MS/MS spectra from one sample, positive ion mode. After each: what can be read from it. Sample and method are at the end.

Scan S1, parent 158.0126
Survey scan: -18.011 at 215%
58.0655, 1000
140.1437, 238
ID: Reads as inorganic or metal-containing ion. A better scan would help confirm this. Elutes at 10.5 min. Energy setting: 35.

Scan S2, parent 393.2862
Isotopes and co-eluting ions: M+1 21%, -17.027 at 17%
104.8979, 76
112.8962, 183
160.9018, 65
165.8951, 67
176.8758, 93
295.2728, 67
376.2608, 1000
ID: Mass differences fit NH3 to 376.2608. Tentatively CC(C)(C)C(=O)Nc1cc(NC(=O)C(C)(C)C)cc(NC(=O)C(C)(C)C)c1 (C21H33N3O3, [M+NH4]+). Class: Benzene and substituted derivatives. A better scan would help confirm this. Elutes at 10.5 min. Energy setting: 35.
Ranked candidates for C21H33N3O3 [M+NH4]+: CC(C)(C)C(=O)Nc1cc(NC(=O)C(C)(C)C)cc(NC(=O)C(C)(C)C)c1 (0.55); none of these (0.45)

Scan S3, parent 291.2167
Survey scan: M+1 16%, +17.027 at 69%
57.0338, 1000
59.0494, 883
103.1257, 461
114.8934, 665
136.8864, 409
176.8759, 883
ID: Assigned ions: 59.0494 C3H7O+, 57.0338 C3H5O+. Best ion formula, uncertain: C15H31O5+. Much of the strong signal is not assigned to this ion. Elutes at 10.5 min. Energy setting: 35.

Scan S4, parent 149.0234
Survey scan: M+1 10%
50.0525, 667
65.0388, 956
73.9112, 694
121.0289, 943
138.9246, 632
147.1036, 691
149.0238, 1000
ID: Mass differences fit CO to 121.0289. Fragments: 121.0289 C7H5O2+, 65.0388 C5H5+. The ion is C8H5O3+. Elutes at 10.5 min. Energy setting: 35.

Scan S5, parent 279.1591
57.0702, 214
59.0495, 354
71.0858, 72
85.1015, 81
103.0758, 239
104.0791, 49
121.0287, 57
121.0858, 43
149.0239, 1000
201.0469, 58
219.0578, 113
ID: Main product ions: 149.0239 C8H5O3+, 103.0758 C5H11O2+, 59.0495 C3H7O+. Likely formula C16H22O4 ([M+H]+, ion C16H23O4+). Class: Benzene and substituted derivatives. The spectrum may be mixed. Elutes at 10.5 min. Energy setting: 35.
Ranked candidates for C16H22O4 [M+H]+: Dibutyl phthalate, CCCCOC(=O)c1ccccc1C(=O)OCCCC (0.30); Diisobutyl phthalate, CC(C)COC(=O)c1ccccc1C(=O)OCC(C)C (0.07); Octyl hydrogen phthalate, CCCCCCCCOC(=O)c1ccccc1C(=O)O (0.07); none of these (0.56)

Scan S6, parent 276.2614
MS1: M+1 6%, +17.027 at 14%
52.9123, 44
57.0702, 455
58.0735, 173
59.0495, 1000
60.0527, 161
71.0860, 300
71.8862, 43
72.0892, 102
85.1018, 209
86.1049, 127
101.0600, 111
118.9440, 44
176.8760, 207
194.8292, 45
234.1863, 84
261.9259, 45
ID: Likely formula C16H34O3 ([M+H]+, ion C16H35O3+). What was isolated is the M+1 isotope of that ion. Elutes at 10.5 min. Energy setting: 35.

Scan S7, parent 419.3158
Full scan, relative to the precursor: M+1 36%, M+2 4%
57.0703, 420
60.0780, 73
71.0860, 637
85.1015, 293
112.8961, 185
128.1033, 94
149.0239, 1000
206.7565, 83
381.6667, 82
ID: Candidate ion formulas, none certain: C26H43O4+ (65% of fragment height). Under C26H43O4+: assigned ions: 149.0239 C8H5O3+, 85.1015 C6H13+, 71.0860 C5H11+, 57.0703 C4H9+. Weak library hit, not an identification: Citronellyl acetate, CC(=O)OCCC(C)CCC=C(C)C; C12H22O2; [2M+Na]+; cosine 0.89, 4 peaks. Elutes at 10.5 min. Energy setting: 35.

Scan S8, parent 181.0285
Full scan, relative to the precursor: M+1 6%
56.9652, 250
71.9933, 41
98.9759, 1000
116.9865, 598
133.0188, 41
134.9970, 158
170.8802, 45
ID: Reads as inorganic or metal-containing ion. Elutes at 10.5 min. Energy setting: 35.

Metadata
Species: Vibrio cholerae
MS platform: Thermo Fusion Orbitrap
Study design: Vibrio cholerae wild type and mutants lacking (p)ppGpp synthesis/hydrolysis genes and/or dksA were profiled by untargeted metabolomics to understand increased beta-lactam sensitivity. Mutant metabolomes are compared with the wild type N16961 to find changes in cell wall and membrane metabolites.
Material: bacterial cells
Strain: N16961 background
Method: hilic pos
Run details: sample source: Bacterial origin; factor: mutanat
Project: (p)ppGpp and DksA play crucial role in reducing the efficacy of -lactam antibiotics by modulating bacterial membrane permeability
